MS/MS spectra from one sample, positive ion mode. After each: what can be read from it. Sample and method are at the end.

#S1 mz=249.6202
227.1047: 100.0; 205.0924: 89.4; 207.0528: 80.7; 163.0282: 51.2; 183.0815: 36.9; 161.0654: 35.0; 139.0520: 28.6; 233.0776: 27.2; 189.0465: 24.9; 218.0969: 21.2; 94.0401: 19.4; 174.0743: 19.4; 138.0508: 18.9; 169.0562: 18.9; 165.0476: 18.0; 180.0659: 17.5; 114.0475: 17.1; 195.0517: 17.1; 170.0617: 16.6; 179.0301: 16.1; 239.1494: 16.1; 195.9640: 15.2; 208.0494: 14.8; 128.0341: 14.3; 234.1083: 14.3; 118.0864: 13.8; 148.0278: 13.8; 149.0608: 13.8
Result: No confident match or formula. Elutes at 2.9 min.

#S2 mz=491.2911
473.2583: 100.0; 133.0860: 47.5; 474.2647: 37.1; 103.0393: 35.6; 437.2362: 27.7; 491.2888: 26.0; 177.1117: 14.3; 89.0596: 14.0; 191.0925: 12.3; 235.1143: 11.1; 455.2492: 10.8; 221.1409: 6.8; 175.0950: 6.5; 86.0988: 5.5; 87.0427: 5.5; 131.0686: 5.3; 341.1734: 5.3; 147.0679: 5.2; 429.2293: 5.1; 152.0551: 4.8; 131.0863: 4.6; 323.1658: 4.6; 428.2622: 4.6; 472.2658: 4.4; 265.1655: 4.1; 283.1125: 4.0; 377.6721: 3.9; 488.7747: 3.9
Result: Best ion formula, uncertain: C28H44O5P+. The call may need more than this one scan. Elutes at 2.9 min.

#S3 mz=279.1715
120.0807: 100.0 C8H10N+; 279.1732: 36.0 C15H23N2O3+ precursor; 86.0956: 31.1 C5H12N+; 166.0884: 15.4; 233.1660: 13.7; 210.1617: 10.7; 227.1636: 10.4; 160.0436: 8.8; 188.0465: 8.5; 226.1119: 8.5; 237.7936: 7.6; 132.9550: 7.3; 103.0766: 7.1; 109.0985: 6.6; 132.1021: 6.4 C6H14NO2+; 182.0960: 6.4 C13H12N+ (loss of C2H11NO3); 271.0560: 6.4; 116.9654: 6.2; 147.0353: 6.2; 180.0072: 6.2; 135.0733: 5.9; 156.0740: 5.9; 83.0599: 5.7 C4H7N2+; 116.0708: 5.7 C5H10NO2+; 221.0977: 5.7; 244.1204: 5.5; 121.0552: 5.2; 175.8997: 5.2
Result: Best ion formula, uncertain: C15H23N2O3+. This scan alone may not settle the call. Confidence 0.71. Elutes at 3.0 min.

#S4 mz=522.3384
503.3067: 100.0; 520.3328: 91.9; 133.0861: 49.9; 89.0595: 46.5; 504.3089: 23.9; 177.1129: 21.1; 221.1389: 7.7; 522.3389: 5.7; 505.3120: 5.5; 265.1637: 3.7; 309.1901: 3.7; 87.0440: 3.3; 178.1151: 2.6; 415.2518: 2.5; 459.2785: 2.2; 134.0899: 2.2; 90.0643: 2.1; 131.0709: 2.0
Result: Low-mass fragments fit 133.0861 C6H13O3+, 89.0595 C4H9O2+. Commonly read as 133.0861 (polyethylene glycol unit), 89.0595 (polyethylene glycol unit), though other structures fit. Elutes at 3.0 min.

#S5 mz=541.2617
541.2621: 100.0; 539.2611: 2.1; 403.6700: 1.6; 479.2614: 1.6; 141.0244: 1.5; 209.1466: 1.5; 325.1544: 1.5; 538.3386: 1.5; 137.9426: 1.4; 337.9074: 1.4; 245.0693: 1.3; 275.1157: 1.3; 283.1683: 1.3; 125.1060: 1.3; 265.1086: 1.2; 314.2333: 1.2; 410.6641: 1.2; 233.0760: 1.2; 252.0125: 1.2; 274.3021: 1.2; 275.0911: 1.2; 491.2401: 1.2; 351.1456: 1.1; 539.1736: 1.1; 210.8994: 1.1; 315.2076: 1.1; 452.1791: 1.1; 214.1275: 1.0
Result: Best ion formula, uncertain: C22H46KO12+. This scan alone may not settle the call. Elutes at 3.0 min.

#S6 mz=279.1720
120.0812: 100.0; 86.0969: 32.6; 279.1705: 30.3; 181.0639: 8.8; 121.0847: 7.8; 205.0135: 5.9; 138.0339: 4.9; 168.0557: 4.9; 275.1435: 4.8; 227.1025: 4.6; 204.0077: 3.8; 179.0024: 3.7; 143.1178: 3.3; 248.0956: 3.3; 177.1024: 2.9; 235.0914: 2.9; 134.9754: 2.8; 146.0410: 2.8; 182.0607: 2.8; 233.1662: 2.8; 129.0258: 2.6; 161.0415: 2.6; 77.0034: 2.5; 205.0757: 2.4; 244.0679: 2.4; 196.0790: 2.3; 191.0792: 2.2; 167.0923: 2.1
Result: Low-mass fragments fit 120.0812 C8H10N+, 86.0969 C5H12N+. Commonly read as 120.0812 (phenylalanine immonium), 86.0969 (leucine or isoleucine immonium), though other structures fit. Elutes at 3.0 min.

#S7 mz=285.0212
156.0114: 100.0 C6H6NO2S+; 285.0201: 68.0 C10H10ClN4O2S+ precursor; 92.0493: 16.8 C6H6N+; 108.0455: 16.5; 157.0142: 9.6; 179.0822: 8.1; 130.0150: 4.3; 238.1205: 3.4; 120.0527: 3.0; 137.0351: 2.6; 97.9950: 2.2; 226.0324: 2.2
Result: Likely Sulfachloropyridazine, Nc1ccc(S(=O)(=O)Nc2ccc(Cl)nn2)cc1 (C10H9ClN4O2S, [M+H]+). Class: Benzene and substituted derivatives. Confidence 0.87. Elutes at 3.0 min.
Chance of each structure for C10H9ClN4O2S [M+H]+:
- Sulfachloropyridazine, Nc1ccc(S(=O)(=O)Nc2ccc(Cl)nn2)cc1, p=0.87
- Sulfaclozine, Nc1ccc(S(=O)(=O)Nc2cncc(Cl)n2)cc1, p=0.04
- not listed, p=0.09

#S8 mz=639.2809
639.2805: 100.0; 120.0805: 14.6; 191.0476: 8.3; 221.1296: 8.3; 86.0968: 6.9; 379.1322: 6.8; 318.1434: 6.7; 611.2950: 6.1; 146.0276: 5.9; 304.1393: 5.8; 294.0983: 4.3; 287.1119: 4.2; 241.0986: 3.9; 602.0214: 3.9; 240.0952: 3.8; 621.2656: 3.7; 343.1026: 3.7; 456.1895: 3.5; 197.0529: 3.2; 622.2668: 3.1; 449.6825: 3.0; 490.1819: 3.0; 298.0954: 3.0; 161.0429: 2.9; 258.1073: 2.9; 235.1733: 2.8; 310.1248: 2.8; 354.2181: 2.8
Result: Low-mass fragments fit 120.0805 C8H10N+, 86.0968 C5H12N+. Commonly read as 120.0805 (phenylalanine immonium), 86.0968 (leucine or isoleucine immonium), though other structures fit. Elutes at 3.0 min.

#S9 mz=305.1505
164.0711: 100.0 C9H10NO2+; 182.0806: 18.3 C9H12NO3+; 152.0706: 12.0 C8H10NO2+; 165.0762: 8.4; 183.0863: 8.2; 287.1295: 7.6; 170.0818: 7.0 C8H12NO3+; 261.9510: 6.5; 137.0811: 6.2 C5H13O4+; 168.0653: 6.2 C8H10NO3+; 136.0745: 5.8; 155.0941: 5.8; 158.0877: 5.7; 169.1026: 5.5; 123.0832: 5.1; 141.0848: 4.7; 265.0832: 4.7; 288.1528: 4.7; 299.0602: 4.4; 303.1186: 4.4; 118.0673: 4.3; 122.0557: 4.3; 157.1187: 4.3; 163.9992: 4.3; 246.0616: 4.3; 94.0418: 4.1; 235.9662: 4.1; 193.0913: 3.9
Result: Best ion formula, uncertain: C16H21N2O4+. Confidence 0.68. Elutes at 3.0 min.

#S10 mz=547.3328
547.3332: 100.0 C24H51O13+ precursor; 133.0855: 75.9 C6H13O3+; 89.0593: 62.2 C4H9O2+; 177.1123: 35.7 C8H17O4+; 221.1387: 17.6 C10H21O5+; 87.0428: 7.8; 309.1921: 6.5; 265.1648: 6.5 C12H25O6+; 503.3033: 5.8; 131.0695: 5.6 C6H11O3+; 353.2152: 4.6; 459.2766: 4.5; 441.2695: 3.5 C20H41O10+; 134.0881: 3.4; 90.0619: 3.3; 175.0954: 3.0; 327.2024: 2.9; 415.2520: 2.9; 397.2493: 2.8; 371.2327: 2.7; 222.1425: 2.6; 178.1131: 2.3; 283.1789: 2.1; 107.0708: 1.7; 504.3160: 1.7; 223.1525: 1.6; 460.2873: 1.5
Result: Likely dodecaethylene glycol, OCCOCCOCCOCCOCCOCCOCCOCCOCCOCCOCCOCCO (C24H50O13, [M+H]+). Class: Organooxygen compounds. Confidence 0.71. Elutes at 3.1 min.
Chance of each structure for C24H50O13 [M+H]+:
- dodecaethylene glycol, OCCOCCOCCOCCOCCOCCOCCOCCOCCOCCOCCOCCO, p=0.71
- not listed, p=0.29

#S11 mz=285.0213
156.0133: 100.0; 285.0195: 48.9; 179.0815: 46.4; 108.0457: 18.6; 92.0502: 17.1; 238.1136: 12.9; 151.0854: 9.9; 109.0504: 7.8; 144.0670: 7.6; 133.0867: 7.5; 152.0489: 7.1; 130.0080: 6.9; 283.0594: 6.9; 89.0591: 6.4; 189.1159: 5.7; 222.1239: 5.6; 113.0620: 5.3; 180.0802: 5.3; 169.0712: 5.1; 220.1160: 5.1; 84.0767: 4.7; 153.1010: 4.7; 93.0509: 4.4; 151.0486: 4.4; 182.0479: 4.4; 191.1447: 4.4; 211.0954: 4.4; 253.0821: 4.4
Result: Best ion formula, uncertain: C10H10ClN4O2S+. Elutes at 3.1 min.

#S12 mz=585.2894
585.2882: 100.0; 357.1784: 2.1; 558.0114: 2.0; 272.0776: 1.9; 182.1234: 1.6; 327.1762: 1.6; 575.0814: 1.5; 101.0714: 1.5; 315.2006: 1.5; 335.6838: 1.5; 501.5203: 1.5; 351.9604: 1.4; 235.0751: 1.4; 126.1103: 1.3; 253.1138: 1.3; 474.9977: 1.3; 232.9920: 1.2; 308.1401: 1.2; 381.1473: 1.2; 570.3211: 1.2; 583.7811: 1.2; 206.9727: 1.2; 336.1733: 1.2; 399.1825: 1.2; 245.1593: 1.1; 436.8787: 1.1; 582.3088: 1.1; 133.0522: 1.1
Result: Best ion formula, uncertain: C24H50KO13+. This scan alone may not settle the call. Elutes at 3.1 min.

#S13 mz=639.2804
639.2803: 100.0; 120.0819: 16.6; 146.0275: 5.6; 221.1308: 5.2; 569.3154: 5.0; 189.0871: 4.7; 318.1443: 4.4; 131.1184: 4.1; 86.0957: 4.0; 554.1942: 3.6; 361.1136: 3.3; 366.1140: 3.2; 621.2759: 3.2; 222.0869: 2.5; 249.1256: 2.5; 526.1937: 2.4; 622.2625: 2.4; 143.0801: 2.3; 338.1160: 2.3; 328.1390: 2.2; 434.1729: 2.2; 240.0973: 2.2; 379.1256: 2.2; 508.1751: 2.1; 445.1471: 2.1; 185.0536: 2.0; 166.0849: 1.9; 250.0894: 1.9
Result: Low-mass fragments fit 131.1184 C6H15N2O+. Elutes at 3.1 min.

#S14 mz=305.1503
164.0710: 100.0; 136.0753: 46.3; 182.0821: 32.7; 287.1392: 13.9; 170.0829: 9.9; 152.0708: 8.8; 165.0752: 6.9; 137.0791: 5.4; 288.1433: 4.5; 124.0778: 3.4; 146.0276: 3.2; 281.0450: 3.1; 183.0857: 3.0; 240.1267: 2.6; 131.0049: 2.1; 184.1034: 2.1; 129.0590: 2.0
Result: Losses from the precursor: H2O to 287.1392. Low-mass fragments fit 152.0708 C8H10NO2+, 136.0753 C8H10NO+. Commonly read as 136.0753 (tyrosine immonium), though other structures fit. Elutes at 3.1 min.

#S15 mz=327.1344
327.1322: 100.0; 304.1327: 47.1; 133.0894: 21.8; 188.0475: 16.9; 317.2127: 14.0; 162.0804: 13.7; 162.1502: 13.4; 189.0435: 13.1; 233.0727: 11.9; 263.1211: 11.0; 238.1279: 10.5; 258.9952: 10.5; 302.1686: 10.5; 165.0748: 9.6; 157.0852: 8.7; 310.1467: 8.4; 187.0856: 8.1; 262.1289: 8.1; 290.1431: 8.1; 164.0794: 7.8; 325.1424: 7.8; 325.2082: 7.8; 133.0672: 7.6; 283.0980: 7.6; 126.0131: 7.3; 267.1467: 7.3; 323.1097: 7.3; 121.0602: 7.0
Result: Best ion formula, uncertain: C18H19N2O4+. This scan alone may not settle the call. Elutes at 3.1 min.

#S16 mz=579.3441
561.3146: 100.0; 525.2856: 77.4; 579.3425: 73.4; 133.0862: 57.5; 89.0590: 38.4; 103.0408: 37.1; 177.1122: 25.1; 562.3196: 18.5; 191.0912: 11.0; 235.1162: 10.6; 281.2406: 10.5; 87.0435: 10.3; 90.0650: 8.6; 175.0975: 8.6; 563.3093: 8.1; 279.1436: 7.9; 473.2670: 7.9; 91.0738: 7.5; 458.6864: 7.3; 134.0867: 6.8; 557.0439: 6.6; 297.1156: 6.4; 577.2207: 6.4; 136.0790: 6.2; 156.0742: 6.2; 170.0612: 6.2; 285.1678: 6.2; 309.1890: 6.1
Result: Low-mass fragments fit 133.0862 C6H13O3+, 87.0435 C4H7O2+. Commonly read as 133.0862 (polyethylene glycol unit), though other structures fit. Elutes at 3.1 min.

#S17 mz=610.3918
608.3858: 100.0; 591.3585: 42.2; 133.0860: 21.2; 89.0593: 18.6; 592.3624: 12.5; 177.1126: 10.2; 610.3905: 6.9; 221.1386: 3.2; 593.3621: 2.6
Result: Likely HO-PEG13-OH, OCCOCCOCCOCCOCCOCCOCCOCCOCCOCCOCCOCCOCCO (C26H54O14, [M+NH4]+). What was isolated is the M+2 isotope of that ion. Confidence 0.84. Elutes at 3.2 min.

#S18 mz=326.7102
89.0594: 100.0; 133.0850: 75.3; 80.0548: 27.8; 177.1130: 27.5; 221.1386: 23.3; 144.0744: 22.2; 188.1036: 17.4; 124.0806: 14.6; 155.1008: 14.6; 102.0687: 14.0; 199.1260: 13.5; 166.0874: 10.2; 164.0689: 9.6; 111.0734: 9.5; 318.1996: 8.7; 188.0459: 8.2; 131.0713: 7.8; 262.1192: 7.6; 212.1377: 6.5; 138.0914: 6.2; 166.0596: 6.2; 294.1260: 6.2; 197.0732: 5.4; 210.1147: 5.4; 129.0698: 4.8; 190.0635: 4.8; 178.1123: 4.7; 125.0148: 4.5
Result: Low-mass fragments fit 89.0594 C4H9O2+. Commonly read as 89.0594 (polyethylene glycol unit), though other structures fit. Elutes at 3.2 min.

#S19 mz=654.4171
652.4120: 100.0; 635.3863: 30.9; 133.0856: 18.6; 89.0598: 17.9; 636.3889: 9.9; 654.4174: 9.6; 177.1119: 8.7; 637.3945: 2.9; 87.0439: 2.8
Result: Tentatively HO-PEG14-OH, OCCOCCOCCOCCOCCOCCOCCOCCOCCOCCOCCOCCOCCOCCO (C28H58O15, [M+NH4]+). What was isolated is the M+2 isotope of that ion. Confidence 0.69. Elutes at 3.2 min.

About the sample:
Source: Homo sapiens
Mass spectrometer: maXis
Preparation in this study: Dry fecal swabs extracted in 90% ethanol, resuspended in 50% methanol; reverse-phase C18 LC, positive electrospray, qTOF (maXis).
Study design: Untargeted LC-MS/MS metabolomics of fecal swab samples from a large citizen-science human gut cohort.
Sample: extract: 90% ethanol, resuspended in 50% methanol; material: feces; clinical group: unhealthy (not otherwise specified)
Data set: AmericanGut3K dataset
